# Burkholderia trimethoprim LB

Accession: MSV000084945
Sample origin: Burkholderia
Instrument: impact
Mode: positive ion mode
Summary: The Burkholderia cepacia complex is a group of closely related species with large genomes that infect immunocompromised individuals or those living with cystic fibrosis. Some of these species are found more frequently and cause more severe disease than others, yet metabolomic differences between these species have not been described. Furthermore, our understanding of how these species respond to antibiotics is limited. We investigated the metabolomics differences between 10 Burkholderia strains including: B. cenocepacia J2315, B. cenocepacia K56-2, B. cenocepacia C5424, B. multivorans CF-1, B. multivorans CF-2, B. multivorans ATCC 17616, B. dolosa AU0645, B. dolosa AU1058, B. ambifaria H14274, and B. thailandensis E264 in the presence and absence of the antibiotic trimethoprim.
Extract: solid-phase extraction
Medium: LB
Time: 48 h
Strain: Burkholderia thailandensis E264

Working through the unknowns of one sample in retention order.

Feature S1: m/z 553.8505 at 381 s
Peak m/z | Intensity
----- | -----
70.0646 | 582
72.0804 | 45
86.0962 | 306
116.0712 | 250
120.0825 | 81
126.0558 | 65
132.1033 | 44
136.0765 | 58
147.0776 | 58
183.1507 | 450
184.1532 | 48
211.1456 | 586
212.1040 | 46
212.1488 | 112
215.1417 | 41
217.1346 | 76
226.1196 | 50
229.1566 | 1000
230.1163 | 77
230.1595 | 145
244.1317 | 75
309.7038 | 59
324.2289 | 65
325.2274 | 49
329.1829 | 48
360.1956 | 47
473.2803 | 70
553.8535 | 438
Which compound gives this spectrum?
Fragments with one fitting formula: 136.0765 C8H10NO+, 126.0558 C6H8NO2+, 116.0712 C5H10NO2+, 86.0962 C5H12N+, 70.0646 C4H8N+. Often a marker: 86.0962 (leucine or isoleucine immonium), 70.0646 (proline immonium); isomers are possible.

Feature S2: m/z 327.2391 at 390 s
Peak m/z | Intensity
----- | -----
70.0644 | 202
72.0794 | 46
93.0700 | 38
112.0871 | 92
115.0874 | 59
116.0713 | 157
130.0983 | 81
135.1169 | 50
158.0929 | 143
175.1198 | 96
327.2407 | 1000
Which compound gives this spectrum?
C16H31N4O3+; most likely C16H30N4O3 as [M+H]+. No structure assigned. Class: Carboxylic acids and derivatives. (p = 0.98).
Annotated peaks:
- m/z 93.0700 C7H9+
- m/z 112.0871 C5H10N3+
- m/z 115.0874 C5H11N2O+
- m/z 116.0713 C5H10NO2+
- m/z 130.0983 C5H12N3O+ loss of C11H19NO2
- m/z 135.1169 C10H15+ loss of C6H16N4O3
- m/z 158.0929 C6H12N3O2+ loss of C10H19NO
- m/z 175.1198 C6H15N4O2+ loss of C10H16O
- m/z 327.2407 C16H31N4O3+ precursor

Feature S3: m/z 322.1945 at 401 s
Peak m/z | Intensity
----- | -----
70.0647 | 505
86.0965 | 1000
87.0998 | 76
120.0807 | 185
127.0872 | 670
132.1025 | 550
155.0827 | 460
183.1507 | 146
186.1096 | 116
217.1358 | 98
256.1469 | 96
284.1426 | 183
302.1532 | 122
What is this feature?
Fragments with one fitting formula: 127.0872 C6H11N2O+, 86.0965 C5H12N+, 70.0647 C4H8N+. Often a marker: 86.0965 (leucine or isoleucine immonium), 70.0647 (proline immonium); isomers are possible.

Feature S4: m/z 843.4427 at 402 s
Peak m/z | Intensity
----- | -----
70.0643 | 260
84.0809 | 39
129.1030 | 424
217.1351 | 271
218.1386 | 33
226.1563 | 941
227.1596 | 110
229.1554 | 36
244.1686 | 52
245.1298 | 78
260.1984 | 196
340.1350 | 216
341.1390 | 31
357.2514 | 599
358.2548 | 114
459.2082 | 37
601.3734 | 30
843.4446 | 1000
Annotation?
Ion formula probably C41H63N8O9S+. (p = 0.76).
Annotated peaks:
- m/z 84.0809 C5H10N+
- m/z 129.1030 C6H13N2O+
- m/z 217.1351 C13H17N2O+
- m/z 226.1563 C11H20N3O2+
- m/z 260.1984 C12H26N3O3+
- m/z 843.4446 C41H63N8O9S+ precursor

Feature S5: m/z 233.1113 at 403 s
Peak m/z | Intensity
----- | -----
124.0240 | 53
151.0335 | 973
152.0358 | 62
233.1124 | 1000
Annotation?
Likely N-Cyclohexyl-1,3-benzothiazol-2-amine, c1ccc2sc(NC3CCCCC3)nc2c1 (C13H16N2S, [M+H]+). Class: Benzothiazoles. (p = 0.77).
Ranked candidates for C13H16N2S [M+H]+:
- N-Cyclohexyl-1,3-benzothiazol-2-amine, c1ccc2sc(NC3CCCCC3)nc2c1, p=0.77
- other, p=0.23
Annotated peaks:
- m/z 151.0335 C7H7N2S+ (piece *Nc1nc2ccccc2s1)
- m/z 233.1124 C13H17N2S+ precursor

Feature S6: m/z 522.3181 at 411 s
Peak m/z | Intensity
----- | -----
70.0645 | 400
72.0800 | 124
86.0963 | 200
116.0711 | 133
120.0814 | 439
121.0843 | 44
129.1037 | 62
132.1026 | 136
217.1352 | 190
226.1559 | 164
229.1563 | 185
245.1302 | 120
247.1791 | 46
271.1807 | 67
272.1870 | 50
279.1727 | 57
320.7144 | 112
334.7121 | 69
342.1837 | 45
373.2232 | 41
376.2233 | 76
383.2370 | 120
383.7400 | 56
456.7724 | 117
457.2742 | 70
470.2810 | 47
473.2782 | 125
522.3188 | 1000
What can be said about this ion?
Fragments with one fitting formula: 132.1026 C6H14NO2+, 116.0711 C5H10NO2+, 86.0963 C5H12N+. Often a marker: 86.0963 (leucine or isoleucine immonium); isomers are possible.

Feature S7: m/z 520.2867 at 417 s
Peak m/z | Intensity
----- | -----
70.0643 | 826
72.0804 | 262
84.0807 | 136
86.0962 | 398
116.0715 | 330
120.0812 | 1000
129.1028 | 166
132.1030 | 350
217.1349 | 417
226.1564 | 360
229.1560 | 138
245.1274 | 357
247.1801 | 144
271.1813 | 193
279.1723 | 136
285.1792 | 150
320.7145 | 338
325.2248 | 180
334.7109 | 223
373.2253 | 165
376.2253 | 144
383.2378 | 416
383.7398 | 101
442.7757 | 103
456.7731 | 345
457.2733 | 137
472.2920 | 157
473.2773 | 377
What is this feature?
Fragments with one fitting formula: 132.1030 C6H14NO2+, 129.1028 C6H13N2O+, 116.0715 C5H10NO2+, 86.0962 C5H12N+, 84.0807 C5H10N+, 72.0804 C4H10N+. Often a marker: 86.0962 (leucine or isoleucine immonium); isomers are possible.

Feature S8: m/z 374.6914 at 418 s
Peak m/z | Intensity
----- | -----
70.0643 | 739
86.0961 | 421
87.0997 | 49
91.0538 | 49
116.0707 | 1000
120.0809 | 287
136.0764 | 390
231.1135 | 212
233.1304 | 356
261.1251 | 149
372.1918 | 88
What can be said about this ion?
Fragments with one fitting formula: 136.0764 C8H10NO+, 116.0707 C5H10NO2+, 86.0961 C5H12N+. Often a marker: 136.0764 (tyrosine immonium), 86.0961 (leucine or isoleucine immonium); isomers are possible.

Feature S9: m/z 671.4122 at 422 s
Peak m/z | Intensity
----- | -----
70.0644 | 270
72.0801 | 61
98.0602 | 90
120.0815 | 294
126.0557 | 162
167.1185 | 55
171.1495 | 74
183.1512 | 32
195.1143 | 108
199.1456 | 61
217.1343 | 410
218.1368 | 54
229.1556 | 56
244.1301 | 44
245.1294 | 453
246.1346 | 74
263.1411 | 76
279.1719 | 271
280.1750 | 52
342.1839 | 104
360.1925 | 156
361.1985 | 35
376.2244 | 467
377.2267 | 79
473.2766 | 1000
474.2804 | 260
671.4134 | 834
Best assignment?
Tentatively CC(C)CC(NC(=O)C(Cc1ccccc1)NC(=O)C1CCCN1C(=O)C1CCCN1C(=O)C(NC(=O)C(N)C(C)C)C(C)C)C(=O)O or a related isomer (C35H54N6O7, [M+H]+). (p = 0.57).
Ranked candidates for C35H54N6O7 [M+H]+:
- CC(C)CC(NC(=O)C(Cc1ccccc1)NC(=O)C1CCCN1C(=O)C1CCCN1C(=O)C(NC(=O)C(N)C(C)C)C(C)C)C(=O)O, p=0.57
- CCC(C)C(NC(=O)C(Cc1ccccc1)NC(=O)C1CCCN1C(=O)C1CCCN1C(=O)C(NC(=O)C(N)C(C)C)C(C)C)C(=O)O (in silico), p=0.05
- other, p=0.38
Annotated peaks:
- m/z 72.0801 C4H10N+
- m/z 98.0602 C5H8NO+
- m/z 126.0557 C6H8NO2+
- m/z 167.1185 C9H15N2O+
- m/z 171.1495 C9H19N2O+
- m/z 195.1143 C10H15N2O2+
- m/z 199.1456 C10H19N2O2+
- m/z 217.1343 C13H17N2O+
- m/z 229.1556 C11H21N2O3+
- m/z 244.1301 C10H18N3O4+
- m/z 245.1294 C14H17N2O2+
- m/z 263.1411 C14H19N2O3+
- m/z 279.1719 C15H23N2O3+
- m/z 360.1925 C19H26N3O4+
- m/z 376.2244 C20H30N3O4+
- m/z 473.2766 C25H37N4O5+ loss of C10H18N2O2
- m/z 671.4134 C35H55N6O7+ precursor

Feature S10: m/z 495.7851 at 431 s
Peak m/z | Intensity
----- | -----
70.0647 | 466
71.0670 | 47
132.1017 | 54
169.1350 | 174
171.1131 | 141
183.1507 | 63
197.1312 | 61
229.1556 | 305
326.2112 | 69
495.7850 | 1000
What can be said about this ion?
Fragments with one fitting formula: 169.1350 C9H17N2O+, 70.0647 C4H8N+. Often a marker: 70.0647 (proline immonium); isomers are possible.

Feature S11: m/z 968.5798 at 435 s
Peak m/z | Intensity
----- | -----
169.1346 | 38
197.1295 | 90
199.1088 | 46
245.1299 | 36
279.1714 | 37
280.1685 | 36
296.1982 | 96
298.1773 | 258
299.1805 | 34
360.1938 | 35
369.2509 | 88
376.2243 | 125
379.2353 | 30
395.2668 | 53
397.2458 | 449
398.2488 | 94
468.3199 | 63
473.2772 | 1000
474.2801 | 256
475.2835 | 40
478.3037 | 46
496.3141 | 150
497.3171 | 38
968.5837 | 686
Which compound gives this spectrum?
Tentatively CC(C)CC(NC(=O)C(Cc1ccccc1)NC(=O)C1CCCN1C(=O)C1CCCN1C(=O)C(NC(=O)C(NC(=O)C(NC(=O)C1CCCN1C(=O)C(N)C(C)O)C(C)C)C(C)C)C(C)C)C(=O)O or a related isomer (C49H77N9O11, [M+H]+). (p = 0.50).
Ranked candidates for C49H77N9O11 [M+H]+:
- CC(C)CC(NC(=O)C(Cc1ccccc1)NC(=O)C1CCCN1C(=O)C1CCCN1C(=O)C(NC(=O)C(NC(=O)C(NC(=O)C1CCCN1C(=O)C(N)C(C)O)C(C)C)C(C)C)C(C)C)C(=O)O, p=0.38
- other, p=0.62
Annotated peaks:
- m/z 197.1295 C10H17N2O2+
- m/z 199.1088 C9H15N2O3+
- m/z 296.1982 C15H26N3O3+
- m/z 968.5837 C49H78N9O11+ precursor

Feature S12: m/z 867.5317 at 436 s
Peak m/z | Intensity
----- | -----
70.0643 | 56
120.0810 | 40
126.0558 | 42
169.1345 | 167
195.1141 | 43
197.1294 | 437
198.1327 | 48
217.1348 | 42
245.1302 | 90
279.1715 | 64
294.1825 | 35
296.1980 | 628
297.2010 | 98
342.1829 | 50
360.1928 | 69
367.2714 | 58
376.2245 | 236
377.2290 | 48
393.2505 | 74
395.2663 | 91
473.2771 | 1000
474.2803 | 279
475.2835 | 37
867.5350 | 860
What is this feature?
Ion formula probably C45H71N8O9+. (p = 0.66).
Annotated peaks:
- m/z 126.0558 C6H8NO2+
- m/z 169.1345 C9H17N2O+
- m/z 195.1141 C10H15N2O2+
- m/z 197.1294 C10H17N2O2+
- m/z 217.1348 C13H17N2O+
- m/z 245.1302 C14H17N2O2+
- m/z 279.1715 C15H23N2O3+
- m/z 296.1980 C15H26N3O3+
- m/z 342.1829 C19H24N3O3+
- m/z 867.5350 C45H71N8O9+ precursor

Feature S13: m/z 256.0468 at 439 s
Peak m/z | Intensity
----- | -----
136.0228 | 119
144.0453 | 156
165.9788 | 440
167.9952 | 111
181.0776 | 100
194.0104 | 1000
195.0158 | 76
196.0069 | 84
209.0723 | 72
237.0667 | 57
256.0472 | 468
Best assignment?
Likely 2-[2-(1,3-benzothiazol-2-ylsulfanyl)ethoxy]ethanol, OCCOCCSc1nc2ccccc2s1 (C11H13NO2S2, [M+H]+). (p = 0.78).
Ranked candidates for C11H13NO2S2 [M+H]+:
- 2-[2-(1,3-benzothiazol-2-ylsulfanyl)ethoxy]ethanol, OCCOCCSc1nc2ccccc2s1, p=0.78
- other, p=0.22
Annotated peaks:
- m/z 136.0228 C7H6NS+ (piece *c1nc2ccccc2s1)
- m/z 144.0453 C9H6NO+ loss of C2H8OS2
- m/z 165.9788 C7H4NS2+ (piece *Sc1nc2ccccc2s1)
- m/z 167.9952 C7H6NS2+ (piece *Sc1nc2ccccc2s1)
- m/z 194.0104 C9H8NS2+ (piece *CCSc1nc2ccccc2s1)
- m/z 256.0472 C11H14NO2S2+ precursor

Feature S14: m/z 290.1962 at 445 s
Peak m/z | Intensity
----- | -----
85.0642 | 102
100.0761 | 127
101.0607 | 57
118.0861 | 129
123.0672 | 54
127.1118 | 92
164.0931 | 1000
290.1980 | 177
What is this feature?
Candidate ion formulas, none certain: C14H28NO5+ (80% of fragment height). Under C14H28NO5+: main product ions: 164.0931 C6H14NO4+, 127.1118 C8H15O+, 118.0861 C5H12NO2+, 101.0607 C5H9O2+, 100.0761 C5H10NO+, 85.0642 C5H9O+.

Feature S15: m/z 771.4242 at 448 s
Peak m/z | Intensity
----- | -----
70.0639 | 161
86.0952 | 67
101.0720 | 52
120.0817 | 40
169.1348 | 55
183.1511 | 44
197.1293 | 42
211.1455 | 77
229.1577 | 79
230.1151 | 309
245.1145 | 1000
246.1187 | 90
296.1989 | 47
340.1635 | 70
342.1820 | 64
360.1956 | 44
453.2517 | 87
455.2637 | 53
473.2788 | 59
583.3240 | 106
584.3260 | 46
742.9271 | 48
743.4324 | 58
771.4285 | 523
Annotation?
Fragments with one fitting formula: 169.1348 C9H17N2O+, 101.0720 C4H9N2O+.

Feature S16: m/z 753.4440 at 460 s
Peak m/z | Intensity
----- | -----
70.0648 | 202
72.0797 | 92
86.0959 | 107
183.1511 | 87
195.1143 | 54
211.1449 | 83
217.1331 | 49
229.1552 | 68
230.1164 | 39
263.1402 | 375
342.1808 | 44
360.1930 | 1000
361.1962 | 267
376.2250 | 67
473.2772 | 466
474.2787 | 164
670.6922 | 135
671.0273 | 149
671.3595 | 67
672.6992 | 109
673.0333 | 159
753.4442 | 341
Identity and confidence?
Fragments with one fitting formula: 86.0959 C5H12N+, 70.0648 C4H8N+. Often a marker: 70.0648 (proline immonium); isomers are possible.

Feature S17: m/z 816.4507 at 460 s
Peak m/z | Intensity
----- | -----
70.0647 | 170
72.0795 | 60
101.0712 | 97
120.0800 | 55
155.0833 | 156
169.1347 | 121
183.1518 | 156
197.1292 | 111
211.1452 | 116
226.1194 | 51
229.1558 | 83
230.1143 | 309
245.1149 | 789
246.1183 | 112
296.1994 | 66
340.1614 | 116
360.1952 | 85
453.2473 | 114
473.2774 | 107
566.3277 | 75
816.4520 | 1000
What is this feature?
Fragments with one fitting formula: 169.1347 C9H17N2O+, 101.0712 C4H9N2O+, 70.0647 C4H8N+. Often a marker: 70.0647 (proline immonium); isomers are possible.

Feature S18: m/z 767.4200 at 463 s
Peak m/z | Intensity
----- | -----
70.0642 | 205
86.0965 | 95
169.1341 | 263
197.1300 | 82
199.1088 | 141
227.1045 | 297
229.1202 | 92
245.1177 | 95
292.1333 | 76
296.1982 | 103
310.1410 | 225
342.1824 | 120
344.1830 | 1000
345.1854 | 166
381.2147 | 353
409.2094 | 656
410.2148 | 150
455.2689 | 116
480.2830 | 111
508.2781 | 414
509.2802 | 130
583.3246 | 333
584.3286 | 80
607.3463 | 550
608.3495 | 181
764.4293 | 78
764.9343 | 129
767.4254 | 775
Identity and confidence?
Fragments with one fitting formula: 86.0965 C5H12N+.

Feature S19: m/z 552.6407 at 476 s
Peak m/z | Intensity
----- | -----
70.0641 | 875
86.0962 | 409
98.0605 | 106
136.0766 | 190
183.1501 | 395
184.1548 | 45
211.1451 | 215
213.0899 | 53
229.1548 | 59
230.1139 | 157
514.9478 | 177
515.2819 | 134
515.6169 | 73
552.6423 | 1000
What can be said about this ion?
Fragments with one fitting formula: 136.0766 C8H10NO+, 98.0605 C5H8NO+, 86.0962 C5H12N+. Often a marker: 136.0766 (tyrosine immonium), 86.0962 (leucine or isoleucine immonium); isomers are possible.
